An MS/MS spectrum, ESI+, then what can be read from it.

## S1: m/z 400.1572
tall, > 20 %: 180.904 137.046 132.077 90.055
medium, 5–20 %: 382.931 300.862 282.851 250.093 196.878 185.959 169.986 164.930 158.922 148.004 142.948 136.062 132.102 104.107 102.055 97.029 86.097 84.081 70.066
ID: By mass alone: 104.107 C5H14NO+, 102.055 C4H8NO2+, 97.029 C5H5O2+, 90.055 C3H8NO2+, 86.097 C5H12N+, 84.081 C5H10N+, 70.066 C4H8N+. No formula scored well. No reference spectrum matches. tR 0.4 min.

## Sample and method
Organism or sample type: Mus musculus
Instrument: Q Exactive
Extract: methanol-water (1:1)
Treatment: vehicle
Method: C8 column, positive mode, Q Exactive
Material: heart slices
Latitude and longitude as deposited: 35.19 N, 97.44 W
Data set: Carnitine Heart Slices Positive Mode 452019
